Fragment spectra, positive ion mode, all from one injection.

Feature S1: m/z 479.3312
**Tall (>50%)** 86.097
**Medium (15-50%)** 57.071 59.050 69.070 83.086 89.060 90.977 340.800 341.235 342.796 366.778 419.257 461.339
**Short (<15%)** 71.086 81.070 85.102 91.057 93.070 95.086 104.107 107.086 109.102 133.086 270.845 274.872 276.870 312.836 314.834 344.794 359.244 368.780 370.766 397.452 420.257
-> By mass alone: 133.086 C6H13O3+, 109.102 C8H13+, 107.086 C8H11+, 104.107 C5H14NO+, 95.086 C7H11+, 93.070 C7H9+, 89.060 C4H9O2+, 86.097 C5H12N+, 85.102 C6H13+, 83.086 C6H11+, 81.070 C6H9+, 71.086 C5H11+, 69.070 C5H9+, 59.050 C3H7O+, 57.071 C4H9+. Possible markers: 89.060 (polyethylene glycol unit), 86.097 (leucine or isoleucine immonium). Eluted at 2715 s.

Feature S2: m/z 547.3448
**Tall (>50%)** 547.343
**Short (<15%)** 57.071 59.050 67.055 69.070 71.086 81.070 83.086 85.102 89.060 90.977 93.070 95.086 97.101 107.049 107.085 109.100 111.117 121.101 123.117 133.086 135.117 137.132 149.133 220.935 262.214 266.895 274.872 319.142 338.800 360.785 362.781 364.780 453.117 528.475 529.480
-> By mass alone: 149.133 C11H17+, 137.132 C10H17+, 133.086 C6H13O3+, 123.117 C9H15+, 111.117 C8H15+, 107.085 C8H11+, 107.049 C7H7O+, 97.101 C7H13+, 95.086 C7H11+, 93.070 C7H9+, 89.060 C4H9O2+, 85.102 C6H13+, 83.086 C6H11+, 81.070 C6H9+, 71.086 C5H11+, 69.070 C5H9+, 67.055 C5H7+, 59.050 C3H7O+. Possible markers: 133.086 (polyethylene glycol unit), 89.060 (polyethylene glycol unit). Eluted at 2730 s.

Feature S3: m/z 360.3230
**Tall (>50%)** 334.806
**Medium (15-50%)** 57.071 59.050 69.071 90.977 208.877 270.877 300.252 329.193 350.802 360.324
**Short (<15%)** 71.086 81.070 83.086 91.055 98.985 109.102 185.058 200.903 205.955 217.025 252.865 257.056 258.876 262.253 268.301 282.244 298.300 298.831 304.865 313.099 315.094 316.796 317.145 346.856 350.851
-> Ion formula C22H43NNaO+; adduct and structure open. Another ion of the same compound would help confirm this. Eluted at 2735 s.

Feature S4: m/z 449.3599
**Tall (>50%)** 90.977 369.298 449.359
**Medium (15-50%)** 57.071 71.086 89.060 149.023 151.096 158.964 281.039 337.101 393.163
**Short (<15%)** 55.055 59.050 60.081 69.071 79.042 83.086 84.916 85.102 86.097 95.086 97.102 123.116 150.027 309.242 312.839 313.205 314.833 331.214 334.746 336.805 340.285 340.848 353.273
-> By mass alone: 149.023 C8H5O3+, 97.102 C7H13+, 95.086 C7H11+, 89.060 C4H9O2+, 86.097 C5H12N+, 85.102 C6H13+, 83.086 C6H11+, 71.086 C5H11+, 60.081 C3H10N+. Possible markers: 149.023 (phthalate), 89.060 (polyethylene glycol unit). Eluted at 2737 s.

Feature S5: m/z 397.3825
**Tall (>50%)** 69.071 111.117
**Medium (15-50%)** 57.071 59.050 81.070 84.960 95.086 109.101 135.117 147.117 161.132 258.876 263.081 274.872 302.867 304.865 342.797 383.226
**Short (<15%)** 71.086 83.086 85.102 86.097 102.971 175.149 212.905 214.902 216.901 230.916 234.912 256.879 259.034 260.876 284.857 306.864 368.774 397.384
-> By mass alone: 147.117 C11H15+, 111.117 C8H15+, 109.101 C8H13+, 95.086 C7H11+, 86.097 C5H12N+, 85.102 C6H13+, 83.086 C6H11+, 81.070 C6H9+, 71.086 C5H11+, 69.071 C5H9+, 59.050 C3H7O+. Eluted at 2746 s.

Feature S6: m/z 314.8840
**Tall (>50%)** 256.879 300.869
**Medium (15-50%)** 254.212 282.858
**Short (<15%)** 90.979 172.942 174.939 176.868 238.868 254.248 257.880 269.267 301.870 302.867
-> Reads as inorganic or metal-containing ion. Eluted at 2749 s.

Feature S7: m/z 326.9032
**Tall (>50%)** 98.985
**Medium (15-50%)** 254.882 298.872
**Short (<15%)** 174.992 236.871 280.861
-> Reads as inorganic or metal-containing ion. Eluted at 2749 s.

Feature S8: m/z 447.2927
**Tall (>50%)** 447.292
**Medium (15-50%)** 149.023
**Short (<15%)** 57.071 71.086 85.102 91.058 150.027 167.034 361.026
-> Ion formula C21H44NaO8+; adduct and structure open. Another ion of the same compound would help confirm this. Eluted at 2752 s.

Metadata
Sample origin: Bathymodiolus childressi
Instrument: Q Exactive
Preparation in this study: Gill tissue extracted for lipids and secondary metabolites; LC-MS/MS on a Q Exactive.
Run details: material: gill tissue
Title: Bathymodiolus comp
Tags: metabolomics
Accession: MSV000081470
